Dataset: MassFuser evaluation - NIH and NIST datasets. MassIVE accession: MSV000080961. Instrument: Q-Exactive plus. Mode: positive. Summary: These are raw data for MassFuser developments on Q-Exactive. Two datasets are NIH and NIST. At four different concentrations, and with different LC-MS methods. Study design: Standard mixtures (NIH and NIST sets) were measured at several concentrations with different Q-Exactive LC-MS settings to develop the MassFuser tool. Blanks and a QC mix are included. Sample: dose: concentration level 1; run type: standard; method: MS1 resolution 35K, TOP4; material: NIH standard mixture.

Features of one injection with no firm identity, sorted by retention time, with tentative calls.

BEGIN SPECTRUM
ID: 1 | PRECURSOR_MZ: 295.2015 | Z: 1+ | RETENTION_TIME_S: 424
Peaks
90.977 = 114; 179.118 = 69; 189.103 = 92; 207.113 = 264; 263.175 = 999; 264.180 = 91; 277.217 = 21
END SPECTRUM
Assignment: Losses from the precursor: CH4O to 263.175. Candidate ion formulas, none certain: C16H27N2O3+ (score 0.88, explains 59%). The first would be C16H26N2O3 as [M+H]+. Assuming C16H27N2O3+: assigned ions: 263.175 C15H23N2O2+, 207.113 C11H15N2O2+, 179.118 C10H15N2O+. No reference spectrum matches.

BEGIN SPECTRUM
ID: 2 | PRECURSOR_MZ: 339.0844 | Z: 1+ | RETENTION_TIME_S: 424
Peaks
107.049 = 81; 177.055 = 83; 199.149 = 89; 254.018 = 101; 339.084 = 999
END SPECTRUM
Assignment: Likely formula C17H16O6 ([M+Na]+, ion C17H16NaO6+).
Possible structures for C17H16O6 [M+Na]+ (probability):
Byakangelicol, COc1c2ccoc2c(OCC2OC2(C)C)c2oc(=O)ccc12, p=0.30
C=C(C)C(O)COc1c2occc2c(OC)c2ccc(=O)oc12, p=0.05
none of these, p=0.65
Peak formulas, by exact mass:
339.084 precursor
254.018 C12H7NaO5+•
177.055 C10H9O3+
107.049 C7H7O+

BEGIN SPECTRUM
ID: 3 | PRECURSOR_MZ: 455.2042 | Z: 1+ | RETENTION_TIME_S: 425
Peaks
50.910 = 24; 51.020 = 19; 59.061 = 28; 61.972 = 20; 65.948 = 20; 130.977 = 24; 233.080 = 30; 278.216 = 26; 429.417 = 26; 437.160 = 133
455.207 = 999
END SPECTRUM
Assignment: Likely formula C24H32O7 ([M+Na]+, ion C24H32NaO7+).

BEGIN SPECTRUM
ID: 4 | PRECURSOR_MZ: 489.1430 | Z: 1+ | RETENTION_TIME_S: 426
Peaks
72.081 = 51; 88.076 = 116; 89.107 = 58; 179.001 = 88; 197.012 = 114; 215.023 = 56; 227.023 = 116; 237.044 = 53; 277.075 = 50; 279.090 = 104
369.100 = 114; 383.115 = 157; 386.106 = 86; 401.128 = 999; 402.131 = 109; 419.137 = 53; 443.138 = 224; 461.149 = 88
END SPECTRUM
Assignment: Losses from the precursor: CH2O2 to 443.138. By mass alone: 89.107 C4H13N2+, 88.076 C4H10NO+, 72.081 C4H10N+. No formula scored well. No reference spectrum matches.

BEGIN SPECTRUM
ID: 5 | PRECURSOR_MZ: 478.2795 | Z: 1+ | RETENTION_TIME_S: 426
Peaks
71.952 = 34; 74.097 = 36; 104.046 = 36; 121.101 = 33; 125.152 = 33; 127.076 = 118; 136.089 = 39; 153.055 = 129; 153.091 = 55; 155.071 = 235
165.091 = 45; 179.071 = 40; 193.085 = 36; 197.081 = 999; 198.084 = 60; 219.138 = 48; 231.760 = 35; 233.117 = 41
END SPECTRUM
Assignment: Likely formula C26H36O7 ([M+NH4]+, ion C26H40NO7+).
Peak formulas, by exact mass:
233.117 C14H17O3+
219.138 C14H19O2+
197.081 C10H13O4+
179.071 C10H11O3+
165.091 C10H13O2+
155.071 C8H11O3+
153.091 C9H13O2+
153.055 C8H9O3+
127.076 C7H11O2+

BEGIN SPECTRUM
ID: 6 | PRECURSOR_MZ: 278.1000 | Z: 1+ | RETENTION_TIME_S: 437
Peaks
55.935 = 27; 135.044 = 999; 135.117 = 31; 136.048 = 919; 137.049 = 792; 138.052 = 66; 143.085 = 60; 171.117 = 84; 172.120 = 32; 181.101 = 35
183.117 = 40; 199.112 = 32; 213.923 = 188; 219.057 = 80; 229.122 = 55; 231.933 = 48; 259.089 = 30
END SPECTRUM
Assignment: No formula scored well. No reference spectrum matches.

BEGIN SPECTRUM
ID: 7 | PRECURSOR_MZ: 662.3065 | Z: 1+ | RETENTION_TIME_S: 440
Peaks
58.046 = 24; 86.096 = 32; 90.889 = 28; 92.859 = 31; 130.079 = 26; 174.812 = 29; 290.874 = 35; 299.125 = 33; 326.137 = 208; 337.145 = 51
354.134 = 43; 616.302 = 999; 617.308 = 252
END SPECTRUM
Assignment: Losses from the precursor: CH2O2 to 616.302. Candidate ion formulas, none certain: C36H44N3O9+ (score 0.26, explains 73%). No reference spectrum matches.

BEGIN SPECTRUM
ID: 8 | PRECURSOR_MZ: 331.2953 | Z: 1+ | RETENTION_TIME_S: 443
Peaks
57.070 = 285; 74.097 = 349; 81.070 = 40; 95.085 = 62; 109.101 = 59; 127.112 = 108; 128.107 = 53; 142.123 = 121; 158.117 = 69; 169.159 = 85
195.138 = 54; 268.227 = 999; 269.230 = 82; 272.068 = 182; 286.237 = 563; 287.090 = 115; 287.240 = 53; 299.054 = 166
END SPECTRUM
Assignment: Likely formula C18H35NO3 ([M+NH4]+, ion C18H39N2O3+).
Peak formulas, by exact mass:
286.237 C16H32NO3+ loss of C2H7N
268.227 C16H30NO2+ loss of C2H9NO
169.159 C11H21O+
158.117 C8H16NO2+
142.123 C8H16NO+
128.107 C7H14NO+
127.112 C8H15O+
109.101 C8H13+
95.085 C7H11+
74.097 C4H12N+
57.070 C4H9+

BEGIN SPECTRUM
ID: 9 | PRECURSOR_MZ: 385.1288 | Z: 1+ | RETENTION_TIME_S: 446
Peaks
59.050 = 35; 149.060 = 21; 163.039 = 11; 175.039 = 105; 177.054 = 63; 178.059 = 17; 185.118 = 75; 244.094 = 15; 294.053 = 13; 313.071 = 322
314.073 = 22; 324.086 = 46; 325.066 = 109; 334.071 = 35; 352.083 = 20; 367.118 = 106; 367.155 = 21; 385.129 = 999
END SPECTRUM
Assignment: Likely formula C21H20O7 ([M+H]+, ion C21H21O7+).
Peak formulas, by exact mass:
385.129 precursor
367.118 C21H19O6+ loss of H2O
313.071 C17H13O6+ loss of C4H8O
177.054 C10H9O3+
175.039 C10H7O3+
149.060 C9H9O2+
59.050 C3H7O+

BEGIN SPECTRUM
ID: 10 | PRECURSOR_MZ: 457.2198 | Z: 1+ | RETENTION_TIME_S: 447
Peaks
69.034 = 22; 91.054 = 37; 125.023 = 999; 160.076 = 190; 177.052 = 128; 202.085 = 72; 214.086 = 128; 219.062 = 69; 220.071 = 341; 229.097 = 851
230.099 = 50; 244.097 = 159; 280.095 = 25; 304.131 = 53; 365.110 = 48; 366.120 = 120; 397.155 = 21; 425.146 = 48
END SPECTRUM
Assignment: By mass alone: 125.023 C6H5O3+. No formula scored well. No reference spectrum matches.

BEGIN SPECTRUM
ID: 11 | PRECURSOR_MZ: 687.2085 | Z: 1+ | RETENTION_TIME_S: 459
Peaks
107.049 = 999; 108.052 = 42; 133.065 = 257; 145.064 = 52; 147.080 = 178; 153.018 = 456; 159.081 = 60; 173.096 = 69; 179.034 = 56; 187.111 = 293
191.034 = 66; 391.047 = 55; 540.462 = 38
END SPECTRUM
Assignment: By mass alone: 107.049 C7H7O+. Candidate ion formulas, none certain: C37H35O13+ (score 0.48, explains 92%); C25H39N2O20+ (score 0.41, explains 92%). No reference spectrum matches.

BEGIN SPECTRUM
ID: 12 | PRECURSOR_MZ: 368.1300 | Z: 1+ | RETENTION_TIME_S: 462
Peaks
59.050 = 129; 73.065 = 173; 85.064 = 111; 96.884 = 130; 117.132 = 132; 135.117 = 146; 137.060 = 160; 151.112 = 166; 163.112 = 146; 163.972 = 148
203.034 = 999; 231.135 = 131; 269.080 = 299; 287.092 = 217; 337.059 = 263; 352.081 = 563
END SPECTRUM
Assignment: By mass alone: 163.112 C11H15O+, 151.112 C10H15O+, 135.117 C10H15+, 73.065 C4H9O+, 59.050 C3H7O+. No formula scored well. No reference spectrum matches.

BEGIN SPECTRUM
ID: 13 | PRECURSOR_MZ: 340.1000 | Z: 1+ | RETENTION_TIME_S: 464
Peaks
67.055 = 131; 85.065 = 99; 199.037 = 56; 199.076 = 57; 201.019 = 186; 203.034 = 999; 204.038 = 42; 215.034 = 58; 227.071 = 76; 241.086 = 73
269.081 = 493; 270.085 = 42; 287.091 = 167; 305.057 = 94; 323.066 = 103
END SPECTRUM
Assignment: By mass alone: 85.065 C5H9O+, 67.055 C5H7+. No formula scored well. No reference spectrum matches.

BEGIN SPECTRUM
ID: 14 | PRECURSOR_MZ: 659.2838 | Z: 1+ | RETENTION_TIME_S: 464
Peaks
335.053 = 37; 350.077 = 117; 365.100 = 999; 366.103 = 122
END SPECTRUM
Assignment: Candidate ion formulas, none certain: C30H47N2O12S+ (score 0.13, explains 95%). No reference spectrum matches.

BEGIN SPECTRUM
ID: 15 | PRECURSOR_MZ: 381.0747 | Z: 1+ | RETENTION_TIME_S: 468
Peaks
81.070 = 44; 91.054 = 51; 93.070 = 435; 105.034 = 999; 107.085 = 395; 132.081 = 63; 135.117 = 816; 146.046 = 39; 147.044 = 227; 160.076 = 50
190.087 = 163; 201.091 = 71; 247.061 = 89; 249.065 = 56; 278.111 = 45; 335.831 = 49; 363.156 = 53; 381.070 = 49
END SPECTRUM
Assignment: Candidate ion formulas, none certain: C16H17N2O7S+ (score 0.85, explains 87%). The first would be C16H16N2O7S as [M+H]+. Assuming C16H17N2O7S+: main product ions: 249.065 C15H9N2O2+, 247.061 C13H11O5+, 201.091 C13H13O2+, 190.087 C11H12NO2+, 160.076 C10H10NO+, 147.044 C9H7O2+, 132.081 C9H10N+, 107.085 C8H11+, 105.034 C7H5O+, 93.070 C7H9+, 91.054 C7H7+, 81.070 C6H9+. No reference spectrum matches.
